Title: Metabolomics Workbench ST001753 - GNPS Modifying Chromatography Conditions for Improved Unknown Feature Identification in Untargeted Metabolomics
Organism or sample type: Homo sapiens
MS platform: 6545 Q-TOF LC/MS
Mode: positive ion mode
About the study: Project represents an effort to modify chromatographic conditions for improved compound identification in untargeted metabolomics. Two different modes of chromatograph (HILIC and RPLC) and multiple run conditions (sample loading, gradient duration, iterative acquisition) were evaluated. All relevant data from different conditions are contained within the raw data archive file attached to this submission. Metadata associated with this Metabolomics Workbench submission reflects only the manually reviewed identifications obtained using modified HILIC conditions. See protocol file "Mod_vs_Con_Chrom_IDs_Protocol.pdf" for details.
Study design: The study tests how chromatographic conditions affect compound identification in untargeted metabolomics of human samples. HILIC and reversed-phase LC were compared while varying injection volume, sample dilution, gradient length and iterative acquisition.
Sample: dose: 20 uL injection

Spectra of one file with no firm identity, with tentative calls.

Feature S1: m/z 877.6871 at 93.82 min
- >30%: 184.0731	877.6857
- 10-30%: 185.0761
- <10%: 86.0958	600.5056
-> Likely the lipid PC O-44:6 (C52H94NO7P, [M+H]+). What was isolated is the M+1 isotope of that ion. Estimated probability 0.74.

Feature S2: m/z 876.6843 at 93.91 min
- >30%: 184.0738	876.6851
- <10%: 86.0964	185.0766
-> Ion C52H95NO7P+, likely [M+H]+ of C52H94NO7P; structure open. Likely class: Glycerophospholipids. Estimated probability 0.82.
Annotated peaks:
  876.6851 = C52H95NO7P+ (precursor)
  184.0738 = C5H15NO4P+

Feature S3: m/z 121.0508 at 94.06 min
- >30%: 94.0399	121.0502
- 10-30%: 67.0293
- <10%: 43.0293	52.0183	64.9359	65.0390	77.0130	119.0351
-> Likely Purine, c1ncc2nc[nH]c2n1 (C5H4N4, [M+H]+). Estimated probability 0.86.
Annotated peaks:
  121.0502 = C5H5N4+ (precursor)
  94.0399 = C4H4N3+ (loss of HCN)
  67.0293 = C3H3N2+ (loss of C2H2N2)
  52.0183 = C3H2N+ (loss of C2H3N3)
Ranked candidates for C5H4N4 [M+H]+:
  Purine, c1ncc2nc[nH]c2n1, p=0.86
  other, p=0.14

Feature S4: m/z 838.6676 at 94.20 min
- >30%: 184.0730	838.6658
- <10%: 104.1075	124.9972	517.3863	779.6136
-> Ion formula probably C49H93NO7P+. Likely class: Glycerophospholipids. Estimated probability 0.68.
Annotated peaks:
  838.6658 = C49H93NO7P+ (precursor)
  184.0730 = C5H15NO4P+

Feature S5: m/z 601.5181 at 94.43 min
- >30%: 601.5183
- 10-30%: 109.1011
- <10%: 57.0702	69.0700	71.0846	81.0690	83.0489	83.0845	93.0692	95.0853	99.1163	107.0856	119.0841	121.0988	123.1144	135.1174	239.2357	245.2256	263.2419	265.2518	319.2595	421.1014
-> Ion C39H69O4+, likely [M+H-H2O]+ of C39H70O5; structure open. Likely class: Glycerolipids. Estimated probability 0.88.
Annotated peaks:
  601.5183 = C39H69O4+ (precursor)
  265.2518 = C18H33O+
  245.2256 = C18H29+
  239.2357 = C16H31O+
  135.1174 = C10H15+
  109.1011 = C8H13+
  107.0856 = C8H11+
  99.1163 = C7H15+
  95.0853 = C7H11+
  93.0692 = C7H9+
  83.0845 = C6H11+
  83.0489 = C5H7O+
  81.0690 = C6H9+
  71.0846 = C5H11+
  69.0700 = C5H9+
  57.0702 = C4H9+

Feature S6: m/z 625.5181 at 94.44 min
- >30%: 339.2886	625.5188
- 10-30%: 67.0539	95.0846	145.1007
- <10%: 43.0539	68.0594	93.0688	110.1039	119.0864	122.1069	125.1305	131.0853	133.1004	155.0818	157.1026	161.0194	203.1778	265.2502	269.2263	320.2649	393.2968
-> Ion formula probably C41H69O4+. Likely class: Glycerolipids. Estimated probability 0.76.
Annotated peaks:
  625.5188 = C41H69O4+ (precursor)
  339.2886 = C21H39O3+
  269.2263 = C20H29+
  145.1007 = C11H13+
  133.1004 = C10H13+
  131.0853 = C10H11+
  95.0846 = C7H11+
  93.0688 = C7H9+
  67.0539 = C5H7+
  43.0539 = C3H7+

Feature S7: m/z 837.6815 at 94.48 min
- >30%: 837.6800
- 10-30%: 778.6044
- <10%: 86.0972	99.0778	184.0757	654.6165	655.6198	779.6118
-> Ion formula C47H95N2NaO6P+; adduct and structure open.

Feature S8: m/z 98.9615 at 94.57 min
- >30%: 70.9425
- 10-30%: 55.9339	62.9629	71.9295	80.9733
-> Reads as inorganic or metal-containing ion. Estimated probability 0.65.
